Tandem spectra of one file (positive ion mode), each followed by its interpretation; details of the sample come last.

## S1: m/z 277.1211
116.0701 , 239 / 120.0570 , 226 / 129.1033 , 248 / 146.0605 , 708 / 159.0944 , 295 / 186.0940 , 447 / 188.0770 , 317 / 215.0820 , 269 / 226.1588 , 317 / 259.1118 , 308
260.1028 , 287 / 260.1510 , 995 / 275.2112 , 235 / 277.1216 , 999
Ion formula probably C14H17N2O4+. A better scan would help confirm this. Retention time: 2.0 min.

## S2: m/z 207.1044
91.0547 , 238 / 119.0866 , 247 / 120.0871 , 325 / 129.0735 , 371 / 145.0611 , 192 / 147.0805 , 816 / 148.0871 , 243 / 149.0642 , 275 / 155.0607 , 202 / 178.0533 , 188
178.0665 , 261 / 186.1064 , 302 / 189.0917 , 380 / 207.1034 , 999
Small ions: 119.0866 C9H11+. Retention time: 2.0 min.

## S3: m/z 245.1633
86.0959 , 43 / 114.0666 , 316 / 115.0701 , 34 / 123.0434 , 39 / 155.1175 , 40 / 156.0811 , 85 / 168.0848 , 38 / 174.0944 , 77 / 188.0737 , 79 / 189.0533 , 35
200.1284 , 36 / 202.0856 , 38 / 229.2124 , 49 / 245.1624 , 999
Ion formula probably C10H21N4O3+. A better scan would help confirm this. Retention time: 2.0 min.

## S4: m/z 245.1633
114.0668 , 576 C4H8N3O+ / 115.0697 , 26 / 132.1048 , 41 / 175.1212 , 27 / 182.1280 , 47 C9H16N3O+ / 203.1438 , 68 / 209.0890 , 28 / 228.1285 , 23 / 245.1625 , 999 C10H21N4O3+ precursor
Ion C10H21N4O3+, likely [M+H]+ of C10H20N4O3; structure open. A better scan would help confirm this. (p = 0.72). Retention time: 2.0 min.

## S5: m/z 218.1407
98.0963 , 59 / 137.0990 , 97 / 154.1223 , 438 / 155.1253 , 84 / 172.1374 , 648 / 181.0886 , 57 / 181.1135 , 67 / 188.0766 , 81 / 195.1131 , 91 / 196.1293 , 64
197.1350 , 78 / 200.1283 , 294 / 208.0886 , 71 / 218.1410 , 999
Ion formula probably C10H20NO4+. Retention time: 2.0 min.

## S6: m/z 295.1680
84.0823 , 60 C5H10N+ / 86.0964 , 250 C5H12N+ / 112.0861 , 47 / 123.0431 , 47 C7H7O2+ / 129.1057 , 44 / 136.0631 , 999 / 164.0928 , 76 C6H14NO4+ / 165.1000 , 51 / 182.0834 , 57 C9H12NO3+ / 182.1326 , 100
277.1209 , 79 / 278.1167 , 71 / 293.1643 , 85 / 295.1655 , 115 C15H23N2O4+ precursor
[M+H]+ of C15H22N2O4; probably H-Leu-Tyr-OH, CC(C)CC(N)C(=O)NC(Cc1ccc(O)cc1)C(=O)O or a near isomer. Class: Carboxylic acids and derivatives. A better scan would help confirm this. (p = 0.75). Retention time: 1.9 min.
Possible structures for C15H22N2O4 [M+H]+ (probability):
- H-Leu-Tyr-OH, CC(C)CC(N)C(=O)NC(Cc1ccc(O)cc1)C(=O)O (0.30)
- Ile-Tyr, CCC(C)C(N)C(=O)NC(Cc1ccc(O)cc1)C(=O)O (0.10)
- other (0.60)

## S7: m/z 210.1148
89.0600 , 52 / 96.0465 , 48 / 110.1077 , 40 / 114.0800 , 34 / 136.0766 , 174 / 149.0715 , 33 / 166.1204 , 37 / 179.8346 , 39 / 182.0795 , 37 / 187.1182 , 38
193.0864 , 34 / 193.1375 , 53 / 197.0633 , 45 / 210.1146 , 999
Composition C11H16NO3+; not identified further. A better scan would help confirm this. Retention time: 2.0 min.

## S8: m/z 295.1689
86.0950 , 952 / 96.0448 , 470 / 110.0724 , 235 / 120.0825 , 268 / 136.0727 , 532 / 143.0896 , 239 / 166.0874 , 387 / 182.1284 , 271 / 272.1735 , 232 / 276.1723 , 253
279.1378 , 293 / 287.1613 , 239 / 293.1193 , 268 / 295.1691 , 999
Unassigned. Retention time: 2.0 min.

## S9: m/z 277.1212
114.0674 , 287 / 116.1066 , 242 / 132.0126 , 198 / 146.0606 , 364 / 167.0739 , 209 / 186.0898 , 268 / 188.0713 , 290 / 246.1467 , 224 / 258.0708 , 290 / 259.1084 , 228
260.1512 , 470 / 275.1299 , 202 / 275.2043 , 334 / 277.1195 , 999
Ion formula probably C14H17N2O4+. A better scan would help confirm this. Retention time: 2.0 min.

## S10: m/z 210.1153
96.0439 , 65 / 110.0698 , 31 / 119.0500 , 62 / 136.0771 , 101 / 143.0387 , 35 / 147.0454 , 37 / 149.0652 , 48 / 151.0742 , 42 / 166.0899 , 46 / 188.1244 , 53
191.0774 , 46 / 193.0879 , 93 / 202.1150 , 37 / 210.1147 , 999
Losses from the precursor: NH3 to 193.0879. Small ions: 136.0771 C8H10NO+. Commonly read as 136.0771 (tyrosine immonium), though other structures fit. Retention time: 2.0 min.

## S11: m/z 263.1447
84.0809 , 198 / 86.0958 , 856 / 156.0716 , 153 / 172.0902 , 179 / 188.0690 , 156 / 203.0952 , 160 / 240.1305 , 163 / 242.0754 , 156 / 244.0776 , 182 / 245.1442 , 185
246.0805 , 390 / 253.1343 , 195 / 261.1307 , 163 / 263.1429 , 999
Composition C11H23N2O3S+; not identified further. A better scan would help confirm this. Retention time: 2.0 min.

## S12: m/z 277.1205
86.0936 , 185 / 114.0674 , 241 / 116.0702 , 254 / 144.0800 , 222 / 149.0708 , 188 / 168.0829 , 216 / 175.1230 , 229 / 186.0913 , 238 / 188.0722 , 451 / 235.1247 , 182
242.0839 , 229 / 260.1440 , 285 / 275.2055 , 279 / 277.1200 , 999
Ion formula probably C14H17N2O4+. A better scan would help confirm this. Retention time: 2.0 min.

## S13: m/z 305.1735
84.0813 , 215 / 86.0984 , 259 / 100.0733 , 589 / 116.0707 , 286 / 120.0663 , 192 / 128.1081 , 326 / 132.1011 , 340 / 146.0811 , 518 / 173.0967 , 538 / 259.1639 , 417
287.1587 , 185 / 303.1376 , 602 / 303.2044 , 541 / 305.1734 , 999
Small ions: 146.0811 C6H12NO3+, 120.0663 C4H10NO3+, 116.0707 C5H10NO2+, 84.0813 C5H10N+. Commonly read as 84.0813 (lysine or pipecolate immonium), though other structures fit. Retention time: 1.9 min.

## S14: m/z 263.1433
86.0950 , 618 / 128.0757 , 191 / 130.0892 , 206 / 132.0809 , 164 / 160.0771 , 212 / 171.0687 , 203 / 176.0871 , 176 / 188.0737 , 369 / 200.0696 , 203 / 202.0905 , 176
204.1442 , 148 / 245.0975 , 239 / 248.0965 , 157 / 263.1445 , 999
Composition C11H23N2O3S+; not identified further. A better scan would help confirm this. Retention time: 2.0 min.

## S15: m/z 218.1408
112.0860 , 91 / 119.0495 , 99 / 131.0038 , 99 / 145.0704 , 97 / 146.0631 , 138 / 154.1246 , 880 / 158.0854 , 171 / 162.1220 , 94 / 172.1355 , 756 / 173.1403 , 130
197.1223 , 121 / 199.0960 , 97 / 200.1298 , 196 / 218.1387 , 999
Composition C10H20NO4+; not identified further. A better scan would help confirm this. Retention time: 2.0 min.

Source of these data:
Species: Mus musculus
Mass spectrometer: maXis
Preparation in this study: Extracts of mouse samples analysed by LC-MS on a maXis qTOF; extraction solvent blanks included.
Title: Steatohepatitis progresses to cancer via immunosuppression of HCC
